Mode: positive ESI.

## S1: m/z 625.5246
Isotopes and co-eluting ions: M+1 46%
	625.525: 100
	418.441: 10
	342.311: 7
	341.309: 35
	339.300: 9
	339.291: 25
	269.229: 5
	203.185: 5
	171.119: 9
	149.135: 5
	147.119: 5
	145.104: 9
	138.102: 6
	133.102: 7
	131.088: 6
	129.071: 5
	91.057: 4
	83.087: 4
Unassigned. Retention 714 s. Collision energy 15.

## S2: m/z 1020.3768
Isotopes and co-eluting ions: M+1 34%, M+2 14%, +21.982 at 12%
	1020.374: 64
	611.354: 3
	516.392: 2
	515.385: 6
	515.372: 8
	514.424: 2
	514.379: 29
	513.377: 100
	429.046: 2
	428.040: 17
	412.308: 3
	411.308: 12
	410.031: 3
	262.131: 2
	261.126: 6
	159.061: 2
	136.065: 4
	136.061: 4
Tentatively 2-methylhexadecanoyl-CoA, CCCCCCCCCCCCCCC(C)C(=O)SCCNC(=O)CCNC(=O)C(O)C(C)(C)COP(=O)(O)OP(=O)(O)OCC1OC(n2cnc3c(N)ncnc32)C(O)C1OP(=O)(O)O or a related isomer (C38H68N7O17P3S, [M+H]+). Likely class: Fatty Acyls. Retention 706 s. Collision energy 15.

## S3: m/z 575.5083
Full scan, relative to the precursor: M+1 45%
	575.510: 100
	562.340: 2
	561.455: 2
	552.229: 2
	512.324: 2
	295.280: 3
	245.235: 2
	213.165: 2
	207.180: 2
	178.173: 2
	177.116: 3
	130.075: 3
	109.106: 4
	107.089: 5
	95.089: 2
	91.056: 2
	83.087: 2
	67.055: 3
Unassigned. Retention 715 s. Collision energy 15.

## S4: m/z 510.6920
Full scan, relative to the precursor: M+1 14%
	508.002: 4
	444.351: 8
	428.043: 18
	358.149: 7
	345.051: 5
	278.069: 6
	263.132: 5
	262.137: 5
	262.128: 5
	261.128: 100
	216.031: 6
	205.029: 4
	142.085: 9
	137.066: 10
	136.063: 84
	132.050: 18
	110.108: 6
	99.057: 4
Reads as multiply charged ion. This ion alone may not settle the call. Retention 707 s. Collision energy 15.

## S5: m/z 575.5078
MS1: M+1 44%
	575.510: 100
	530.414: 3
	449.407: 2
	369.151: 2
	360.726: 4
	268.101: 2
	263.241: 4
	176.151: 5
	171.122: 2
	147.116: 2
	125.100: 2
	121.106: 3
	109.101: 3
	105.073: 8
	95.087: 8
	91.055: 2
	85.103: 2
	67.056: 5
Unassigned. Retention 708 s. Collision energy 15.

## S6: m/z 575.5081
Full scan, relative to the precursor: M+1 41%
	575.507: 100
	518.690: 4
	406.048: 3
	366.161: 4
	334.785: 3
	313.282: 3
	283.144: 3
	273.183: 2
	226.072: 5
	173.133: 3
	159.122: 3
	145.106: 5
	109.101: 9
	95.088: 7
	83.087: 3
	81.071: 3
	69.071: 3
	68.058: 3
No confident match or formula. Retention 711 s. Collision energy 15.

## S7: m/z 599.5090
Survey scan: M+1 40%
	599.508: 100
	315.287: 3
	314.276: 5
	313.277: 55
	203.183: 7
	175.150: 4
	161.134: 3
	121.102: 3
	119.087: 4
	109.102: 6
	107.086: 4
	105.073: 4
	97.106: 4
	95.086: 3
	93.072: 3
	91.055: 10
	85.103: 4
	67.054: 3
No annotation. Retention 714 s. Collision energy 15.

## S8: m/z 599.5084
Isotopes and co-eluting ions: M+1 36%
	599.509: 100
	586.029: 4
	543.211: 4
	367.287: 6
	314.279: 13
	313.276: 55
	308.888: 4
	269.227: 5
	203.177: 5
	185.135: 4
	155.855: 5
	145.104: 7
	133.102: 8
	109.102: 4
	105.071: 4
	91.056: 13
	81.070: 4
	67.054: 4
Unknown. Retention 710 s. Collision energy 15.

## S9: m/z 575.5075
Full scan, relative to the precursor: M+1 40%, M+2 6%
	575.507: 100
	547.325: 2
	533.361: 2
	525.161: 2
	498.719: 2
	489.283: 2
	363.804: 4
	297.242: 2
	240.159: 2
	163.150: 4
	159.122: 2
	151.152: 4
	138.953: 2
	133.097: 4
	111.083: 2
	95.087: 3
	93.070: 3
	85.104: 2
Not annotated. Retention 710 s. Collision energy 15.

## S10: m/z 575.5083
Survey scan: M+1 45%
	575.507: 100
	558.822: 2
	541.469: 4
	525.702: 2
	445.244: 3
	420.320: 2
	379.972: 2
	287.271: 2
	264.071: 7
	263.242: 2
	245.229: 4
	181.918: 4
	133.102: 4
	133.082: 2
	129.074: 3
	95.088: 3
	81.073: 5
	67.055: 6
No confident match or formula. Retention 714 s. Collision energy 15.

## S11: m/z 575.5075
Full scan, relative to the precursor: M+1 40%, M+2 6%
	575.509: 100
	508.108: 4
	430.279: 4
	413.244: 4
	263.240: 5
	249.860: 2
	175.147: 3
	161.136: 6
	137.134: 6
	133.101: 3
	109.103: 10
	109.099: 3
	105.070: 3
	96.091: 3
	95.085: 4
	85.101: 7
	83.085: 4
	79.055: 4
Unassigned. Retention 709 s. Collision energy 15.

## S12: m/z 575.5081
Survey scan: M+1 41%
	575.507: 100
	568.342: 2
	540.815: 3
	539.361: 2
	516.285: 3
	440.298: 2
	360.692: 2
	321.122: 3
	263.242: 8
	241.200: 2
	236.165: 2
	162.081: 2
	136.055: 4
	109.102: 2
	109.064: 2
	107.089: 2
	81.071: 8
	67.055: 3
Unassigned. Retention 712 s. Collision energy 15.

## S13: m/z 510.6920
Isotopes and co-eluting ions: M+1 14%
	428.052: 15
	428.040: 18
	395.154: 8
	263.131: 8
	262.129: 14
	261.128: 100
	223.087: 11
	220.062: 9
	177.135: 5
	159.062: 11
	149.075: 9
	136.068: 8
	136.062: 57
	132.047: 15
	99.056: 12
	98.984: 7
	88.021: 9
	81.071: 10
Reads as multiply charged ion. This ion alone may not settle the call. Retention 708 s. Collision energy 15.

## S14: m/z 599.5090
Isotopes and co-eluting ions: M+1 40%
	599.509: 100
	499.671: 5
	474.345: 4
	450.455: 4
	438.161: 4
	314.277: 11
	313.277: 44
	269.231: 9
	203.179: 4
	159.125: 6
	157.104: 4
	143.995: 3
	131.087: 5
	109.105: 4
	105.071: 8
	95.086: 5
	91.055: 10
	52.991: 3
No annotation. Retention 714 s. Collision energy 15.

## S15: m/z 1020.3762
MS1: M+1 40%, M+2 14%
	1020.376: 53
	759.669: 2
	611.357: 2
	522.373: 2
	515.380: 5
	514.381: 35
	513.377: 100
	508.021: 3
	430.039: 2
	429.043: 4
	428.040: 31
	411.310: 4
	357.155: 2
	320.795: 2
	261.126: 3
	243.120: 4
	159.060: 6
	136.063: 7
Tentatively 2-methylhexadecanoyl-CoA, CCCCCCCCCCCCCCC(C)C(=O)SCCNC(=O)CCNC(=O)C(O)C(C)(C)COP(=O)(O)OP(=O)(O)OCC1OC(n2cnc3c(N)ncnc32)C(O)C1OP(=O)(O)O or a related isomer (C38H68N7O17P3S, [M+H]+). Likely class: Fatty Acyls. Retention 714 s. Collision energy 15.

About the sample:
Acquired on: Waters SYNAPT G2-S
